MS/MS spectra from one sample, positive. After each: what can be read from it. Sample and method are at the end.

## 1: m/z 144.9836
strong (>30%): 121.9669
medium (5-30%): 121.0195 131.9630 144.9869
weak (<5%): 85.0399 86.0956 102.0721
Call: Ion formula probably C5H2N2NaS+. This spectrum alone may not be enough to confirm it. Some main peaks are unassigned, so the spectrum may be mixed. Retention time: 600 s.

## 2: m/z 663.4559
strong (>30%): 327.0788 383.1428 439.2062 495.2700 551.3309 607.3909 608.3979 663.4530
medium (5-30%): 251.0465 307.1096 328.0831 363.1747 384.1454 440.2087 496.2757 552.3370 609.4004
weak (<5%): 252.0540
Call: [M+H]+ of C42H63O4P, probably Tris(2,4-di-tert-butylphenyl)phosphate, CC(C)(C)c1ccc(OP(=O)(Oc2ccc(C(C)(C)C)cc2C(C)(C)C)Oc2ccc(C(C)(C)C)cc2C(C)(C)C)c(C(C)(C)C)c1. Likely class: Organic phosphoric acids and derivatives. Confidence 0.82. Retention time: 595 s.
Fragment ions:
- m/z 251.0465 C12H12O4P+
- m/z 363.1747 C27H23O+
- m/z 383.1428 C22H24O4P+
- m/z 551.3309 C34H48O4P+
- m/z 607.3909 C38H56O4P+ loss of C4H8
- m/z 608.3979 C38H57O4P+•
- m/z 663.4530 precursor
Ranked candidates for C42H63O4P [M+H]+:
- Tris(2,4-di-tert-butylphenyl)phosphate, CC(C)(C)c1ccc(OP(=O)(Oc2ccc(C(C)(C)C)cc2C(C)(C)C)Oc2ccc(C(C)(C)C)cc2C(C)(C)C)c(C(C)(C)C)c1, p=82%
- none of these, p=18%

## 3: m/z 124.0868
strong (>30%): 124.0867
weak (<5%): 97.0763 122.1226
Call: Ion formula probably C6H10N3+. A better scan would help confirm this. Retention time: 584 s.

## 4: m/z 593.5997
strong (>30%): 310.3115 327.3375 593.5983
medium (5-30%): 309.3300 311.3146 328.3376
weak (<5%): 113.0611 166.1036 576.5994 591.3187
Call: Tentatively CCCCCCCCCCCCCCCCCC(=O)NCCNC(=O)CCCCCCCCCCCCCCCCC or a related isomer (C38H76N2O2, [M+H]+). Likely class: Fatty Acyls. A better scan would help confirm this. Confidence 0.61. Retention time: 585 s.
Fragment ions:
- m/z 310.3115 C20H40NO+
- m/z 327.3375 C20H43N2O+
- m/z 593.5983 precursor
Ranked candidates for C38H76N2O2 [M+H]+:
- CCCCCCCCCCCCCCCCCC(=O)NCCNC(=O)CCCCCCCCCCCCCCCCC, p=61%
- none of these, p=39%

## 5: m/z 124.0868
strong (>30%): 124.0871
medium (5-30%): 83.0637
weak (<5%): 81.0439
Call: Ion formula probably C6H10N3+. Retention time: 587 s.

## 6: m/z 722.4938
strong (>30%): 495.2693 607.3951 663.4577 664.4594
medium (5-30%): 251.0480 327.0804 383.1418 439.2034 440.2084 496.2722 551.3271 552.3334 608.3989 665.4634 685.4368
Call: Ion formula probably C44H69NO5P+. Retention time: 594 s.

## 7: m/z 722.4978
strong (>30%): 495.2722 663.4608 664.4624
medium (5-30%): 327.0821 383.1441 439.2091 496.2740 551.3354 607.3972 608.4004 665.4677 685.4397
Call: Ion formula probably C44H69NO5P+. Some main peaks are unassigned, so the spectrum may be mixed. Retention time: 595 s.

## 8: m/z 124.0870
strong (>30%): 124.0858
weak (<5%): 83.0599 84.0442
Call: Ion formula C6H10N3+; adduct and structure open. A better scan would help confirm this. Retention time: 592 s.

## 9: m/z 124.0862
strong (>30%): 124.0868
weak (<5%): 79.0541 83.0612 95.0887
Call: Ion formula C6H10N3+; adduct and structure open. A better scan would help confirm this. Retention time: 588 s.

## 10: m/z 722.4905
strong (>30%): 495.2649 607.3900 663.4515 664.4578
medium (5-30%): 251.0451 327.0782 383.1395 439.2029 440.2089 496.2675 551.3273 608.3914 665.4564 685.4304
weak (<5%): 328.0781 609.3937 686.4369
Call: Ion formula probably C44H69NO5P+. Confidence 0.58. Retention time: 594 s.
Fragment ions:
- m/z 251.0451 C12H12O4P+
- m/z 383.1395 C22H24O4P+
- m/z 439.2029 C26H32O4P+
- m/z 495.2649 C30H40O4P+
- m/z 551.3273 C34H48O4P+
- m/z 607.3900 C38H56O4P+
- m/z 663.4515 C42H64O4P+ loss of C2H5NO
- m/z 664.4578 C42H65O4P+•
- m/z 665.4564 C41H64NO4P+•

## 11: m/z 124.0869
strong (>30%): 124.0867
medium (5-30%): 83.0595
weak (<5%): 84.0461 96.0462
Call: Ion formula C6H10N3+; adduct and structure open. Retention time: 586 s.

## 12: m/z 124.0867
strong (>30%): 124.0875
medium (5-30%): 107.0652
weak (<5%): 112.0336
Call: Ion formula C6H10N3+; adduct and structure open. A better scan would help confirm this. Retention time: 579 s.
